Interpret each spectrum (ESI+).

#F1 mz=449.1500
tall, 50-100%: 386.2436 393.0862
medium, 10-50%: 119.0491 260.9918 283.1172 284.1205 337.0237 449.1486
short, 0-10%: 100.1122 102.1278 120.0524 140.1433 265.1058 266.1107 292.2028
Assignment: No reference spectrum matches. Formula: undetermined. Precursor loses C4H8 to 393.0862. Low-mass fragments fit 140.1433 C9H18N+, 102.1278 C6H16N+, 100.1122 C6H14N+. It comes off at 6.6 min.

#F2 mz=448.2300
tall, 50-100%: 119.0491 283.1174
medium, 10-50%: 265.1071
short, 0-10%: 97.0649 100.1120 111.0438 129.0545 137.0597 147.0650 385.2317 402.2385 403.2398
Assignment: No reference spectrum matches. Formula candidates: C24H34NO7+, score 0.21; C22H35NNaO7+, score 0.11. It comes off at 6.6 min.

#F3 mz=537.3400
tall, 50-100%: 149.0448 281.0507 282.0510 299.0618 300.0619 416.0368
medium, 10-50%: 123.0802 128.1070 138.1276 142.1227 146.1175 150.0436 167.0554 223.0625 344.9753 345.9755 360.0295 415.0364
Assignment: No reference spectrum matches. Formula: undetermined. Low-mass fragments fit 138.1276 C9H16N+. It comes off at 6.6 min.

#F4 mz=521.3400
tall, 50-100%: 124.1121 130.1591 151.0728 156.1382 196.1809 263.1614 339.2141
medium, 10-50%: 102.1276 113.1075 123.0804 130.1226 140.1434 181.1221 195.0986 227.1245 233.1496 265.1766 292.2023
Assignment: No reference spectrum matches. Formula: undetermined. Low-mass fragments fit 140.1434 C9H18N+, 130.1591 C8H20N+, 124.1121 C8H14N+, 113.1075 C6H13N2+, 102.1276 C6H16N+. It comes off at 6.6 min.

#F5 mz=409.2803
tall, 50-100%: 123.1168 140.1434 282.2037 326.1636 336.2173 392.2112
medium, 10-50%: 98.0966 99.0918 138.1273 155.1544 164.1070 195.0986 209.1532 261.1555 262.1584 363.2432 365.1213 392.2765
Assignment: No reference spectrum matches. Formula: undetermined. Low-mass fragments fit 155.1544 C9H19N2+, 140.1434 C9H18N+, 138.1273 C9H16N+, 123.1168 C9H15+, 99.0918 C5H11N2+, 98.0966 C6H12N+. It comes off at 6.7 min.

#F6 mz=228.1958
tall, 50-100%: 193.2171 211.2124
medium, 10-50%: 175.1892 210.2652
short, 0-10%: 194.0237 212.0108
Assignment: Composition C13H26NO2+; not identified further. This scan alone may not settle the call. Some main peaks are unassigned, so the spectrum may be mixed. It comes off at 6.7 min.

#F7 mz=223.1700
tall, 50-100%: 149.0596 149.0960 [C10H13O+ (loss of C4H10O)] 223.1684 [C14H23O2+ (precursor)]
medium, 10-50%: 121.0648 [C8H9O+ (loss of C6H14O)] 123.0804 [C8H11O+ (loss of C6H12O)] 163.1480 [C12H19+ (loss of C2H4O2)] 165.1273 [C11H17O+ (loss of C3H6O)] 177.0908 177.1271 [C12H17O+ (loss of C2H6O)] 179.1065 [C11H15O2+ (loss of C3H8)] 205.1222 205.1582 [C14H21O+ (loss of H2O)]
short, 0-10%: 107.0855 [C8H11+ (loss of C6H12O2)] 109.1013 [C8H13+ (loss of C6H10O2)] 121.1011 [C9H13+ (loss of C5H10O2)] 147.1169 [C11H15+ (loss of C3H8O2)] 163.1115 [C11H15O+ (loss of C3H8O)] 187.1479 [C14H19+ (loss of 2 H2O)]
Assignment: Likely formula C14H22O2 ([M+H]+, ion C14H23O2+). Estimated probability 0.94. It comes off at 6.7 min.

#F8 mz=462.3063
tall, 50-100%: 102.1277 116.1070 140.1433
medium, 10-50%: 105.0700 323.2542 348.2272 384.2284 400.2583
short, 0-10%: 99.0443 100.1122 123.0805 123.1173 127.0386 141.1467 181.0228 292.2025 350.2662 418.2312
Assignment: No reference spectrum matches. Formula: undetermined. Low-mass fragments fit 140.1433 C9H18N+, 123.1173 C9H15+, 105.0700 C8H9+, 102.1277 C6H16N+. It comes off at 6.8 min.

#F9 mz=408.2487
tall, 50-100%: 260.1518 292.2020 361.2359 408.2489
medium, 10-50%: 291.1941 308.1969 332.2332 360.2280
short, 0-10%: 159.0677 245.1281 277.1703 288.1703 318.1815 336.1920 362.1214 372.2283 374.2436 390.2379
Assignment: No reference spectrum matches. Formula candidates: C21H34N3O5+, score 0.70. The first would be C21H33N3O5 as [M+H]+. Under C21H34N3O5+: fragments: 372.2283 C21H30N3O3+, 360.2280 C20H30N3O3+, 336.1920 C17H26N3O4+, 332.2332 C19H30N3O2+, 318.1815 C17H24N3O3+, 308.1969 C16H26N3O3+, 292.2020 C16H26N3O2+, 288.1703 C16H22N3O2+. It comes off at 6.8 min.

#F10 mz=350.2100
tall, 50-100%: 266.1499 [C13H20N3O3+ (loss of C5H8O)] 308.1971 [C16H26N3O3+ (loss of C2H2O)]
medium, 10-50%: 207.1126 [C11H15N2O2+ (loss of C7H13NO2)] 224.1393 [C11H18N3O2+ (loss of C7H10O2)] 332.1972 [C18H26N3O3+ (loss of H2O)]
short, 0-10%: 165.0658 [C8H9N2O2+ (loss of C10H19NO2)] 293.2051 331.2206
Assignment: Likely formula C18H27N3O4 ([M+H]+, ion C18H28N3O4+). Estimated probability 0.74. It comes off at 6.8 min.

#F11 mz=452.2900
tall, 50-100%: 210.1848 [C13H24NO+] 226.1799 [C13H24NO2+] 227.2115 [C13H27N2O+] 389.2626
medium, 10-50%: 95.0855 [C7H11+] 102.1277 [C6H16N+] 140.1430 [C9H18N+] 208.1695 [C13H22NO+] 291.1946 [C18H27O3+ (loss of C9H11N3)] 388.2577 [C22H34N3O3+ (loss of C5H4)] 417.3456 435.3554
short, 0-10%: 123.0811 [C8H11O+] 123.1174 [C9H15+] 164.1060 [C10H14NO+] 228.1988 386.0460 394.2314
Assignment: Ion formula probably C27H38N3O3+. This scan alone may not settle the call. Estimated probability 0.78. It comes off at 6.8 min.

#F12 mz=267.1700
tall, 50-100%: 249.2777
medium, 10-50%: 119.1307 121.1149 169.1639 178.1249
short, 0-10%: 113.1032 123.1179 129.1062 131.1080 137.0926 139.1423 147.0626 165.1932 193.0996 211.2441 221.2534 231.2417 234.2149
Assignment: Ion formula probably C14H23N2O3+. This scan alone may not settle the call. Some main peaks are unassigned, so the spectrum may be mixed. It comes off at 6.9 min.

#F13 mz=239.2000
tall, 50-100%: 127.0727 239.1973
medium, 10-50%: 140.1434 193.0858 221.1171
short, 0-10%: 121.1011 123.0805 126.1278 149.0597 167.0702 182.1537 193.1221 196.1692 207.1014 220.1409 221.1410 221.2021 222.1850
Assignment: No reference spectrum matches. Formula: undetermined. It comes off at 6.9 min.

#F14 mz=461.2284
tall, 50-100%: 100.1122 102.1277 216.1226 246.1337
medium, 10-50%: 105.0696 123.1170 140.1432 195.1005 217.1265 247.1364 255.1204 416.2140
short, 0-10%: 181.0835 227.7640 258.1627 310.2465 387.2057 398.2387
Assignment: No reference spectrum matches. Formula: undetermined. Low-mass fragments fit 140.1432 C9H18N+, 123.1170 C9H15+, 105.0696 C8H9+, 102.1277 C6H16N+, 100.1122 C6H14N+. It comes off at 6.9 min.

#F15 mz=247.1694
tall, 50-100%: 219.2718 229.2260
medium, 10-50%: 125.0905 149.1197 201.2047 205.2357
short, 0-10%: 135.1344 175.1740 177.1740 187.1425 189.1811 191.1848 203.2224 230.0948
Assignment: Ion formula probably C16H23O2+. This scan alone may not settle the call. Some main peaks are unassigned, so the spectrum may be mixed. It comes off at 6.9 min.

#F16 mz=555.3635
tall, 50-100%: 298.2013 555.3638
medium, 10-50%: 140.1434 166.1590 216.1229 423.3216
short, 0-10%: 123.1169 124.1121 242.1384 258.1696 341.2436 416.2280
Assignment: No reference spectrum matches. Formula candidates: C29H51N2O8+, score 0.29. Precursor loses C5H8O4 to 423.3216. Low-mass fragments fit 166.1590 C11H20N+, 140.1434 C9H18N+, 124.1121 C8H14N+, 123.1169 C9H15+. It comes off at 7.0 min.

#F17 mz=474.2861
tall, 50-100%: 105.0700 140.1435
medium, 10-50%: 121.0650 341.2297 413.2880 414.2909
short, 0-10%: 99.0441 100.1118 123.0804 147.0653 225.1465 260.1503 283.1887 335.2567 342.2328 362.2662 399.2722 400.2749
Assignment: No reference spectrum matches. Formula: undetermined. Low-mass fragments fit 140.1435 C9H18N+, 105.0700 C8H9+, 100.1118 C6H14N+. It comes off at 7.1 min.

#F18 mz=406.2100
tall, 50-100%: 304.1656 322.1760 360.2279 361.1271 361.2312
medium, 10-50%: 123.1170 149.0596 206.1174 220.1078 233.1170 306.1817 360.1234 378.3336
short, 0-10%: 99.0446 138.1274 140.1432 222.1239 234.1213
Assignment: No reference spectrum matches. Formula: undetermined. Low-mass fragments fit 140.1432 C9H18N+, 138.1274 C9H16N+, 123.1170 C9H15+, 99.0446 C5H7O2+. It comes off at 7.1 min.

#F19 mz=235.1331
tall, 50-100%: 113.0598 [C6H9O2+ (loss of C8H10O)]
medium, 10-50%: 202.1225 217.1226 [C14H17O2+ (loss of H2O)] 235.1341 [C14H19O3+ (precursor)]
short, 0-10%: 95.0492 135.0804 [C9H11O+ (loss of C5H8O2)] 149.0597 [C9H9O2+ (loss of C5H10O)] 161.0962 167.0702 [C9H11O3+ (loss of C5H8)] 175.1116 [C12H15O+ (loss of C2H4O2)] 177.1271 179.1064 189.1273 [C13H17O+ (loss of CH2O2)] 203.1258 216.1100 217.1586
Assignment: Likely formula C14H18O3 ([M+H]+, ion C14H19O3+). Estimated probability 0.77. It comes off at 7.1 min.

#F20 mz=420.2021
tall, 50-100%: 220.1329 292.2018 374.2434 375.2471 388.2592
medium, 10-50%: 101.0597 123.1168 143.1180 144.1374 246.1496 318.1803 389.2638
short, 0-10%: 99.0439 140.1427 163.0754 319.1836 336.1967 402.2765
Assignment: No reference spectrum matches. Formula: undetermined. Low-mass fragments fit 140.1427 C9H18N+, 123.1168 C9H15+. It comes off at 7.1 min.

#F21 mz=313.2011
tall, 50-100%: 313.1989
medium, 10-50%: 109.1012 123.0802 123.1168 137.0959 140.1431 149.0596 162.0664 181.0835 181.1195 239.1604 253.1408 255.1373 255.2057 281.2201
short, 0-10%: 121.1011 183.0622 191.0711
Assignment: Ion formula probably C17H29O5+. It comes off at 7.2 min.

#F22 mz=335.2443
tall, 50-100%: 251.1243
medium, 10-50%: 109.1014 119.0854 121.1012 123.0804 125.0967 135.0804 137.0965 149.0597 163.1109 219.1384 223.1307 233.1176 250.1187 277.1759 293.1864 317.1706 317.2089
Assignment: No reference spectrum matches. Formula: undetermined. Low-mass fragments fit 125.0967 C8H13O+, 121.1012 C9H13+, 119.0854 C9H11+, 109.1014 C8H13+. It comes off at 7.2 min.

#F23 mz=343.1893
tall, 50-100%: 240.2320
medium, 10-50%: 98.9842 [H4O4P+] 124.9999 [C2H6O4P+] 143.0103 [C2H8O5P+] 195.1377 [C12H19O2+ (loss of C2H13O5P)] 199.0730 [C6H16O5P+ (loss of C8H16O2)] 243.0991 [C8H20O6P+ (loss of C6H12O)]
short, 0-10%: 101.0962 [C6H13O+] 109.1012 [C8H13+] 140.1435 149.0593 169.0263 187.0369 [C4H12O6P+ (loss of C10H20O)] 221.0813 283.1902
Assignment: Likely formula C14H31O7P ([M+H]+, ion C14H32O7P+). This scan alone may not settle the call. Estimated probability 0.70. It comes off at 7.3 min.
Chance of each structure for C14H31O7P [M+H]+: bis(2-butoxyethyl) 2-hydroxyethyl phosphate, CCCCOCCOP(=O)(OCCO)OCCOCCCC 39% | CCCCOCCOCCOP(=O)(O)OCCOCCCC (in silico) 3% | none of these 58%

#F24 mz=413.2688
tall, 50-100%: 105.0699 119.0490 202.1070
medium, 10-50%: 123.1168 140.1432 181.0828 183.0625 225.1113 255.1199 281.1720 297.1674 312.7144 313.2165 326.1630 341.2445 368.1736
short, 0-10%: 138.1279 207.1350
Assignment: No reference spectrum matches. Formula: undetermined. Low-mass fragments fit 140.1432 C9H18N+, 138.1279 C9H16N+, 123.1168 C9H15+, 105.0699 C8H9+. It comes off at 7.3 min.

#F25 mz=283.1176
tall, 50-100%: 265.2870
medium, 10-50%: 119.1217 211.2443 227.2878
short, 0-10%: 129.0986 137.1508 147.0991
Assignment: Ion formula probably C14H19O6+. This scan alone may not settle the call. Some main peaks are unassigned, so the spectrum may be mixed. It comes off at 7.4 min.

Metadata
Organism: Homo sapiens
MS platform: LTQ Orbitrap Velos
Material: primary human airway epithelial cells
Method: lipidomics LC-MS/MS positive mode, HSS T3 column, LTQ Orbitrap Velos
Treatment: icMERS-CoV infection
Time: 48 h
Title: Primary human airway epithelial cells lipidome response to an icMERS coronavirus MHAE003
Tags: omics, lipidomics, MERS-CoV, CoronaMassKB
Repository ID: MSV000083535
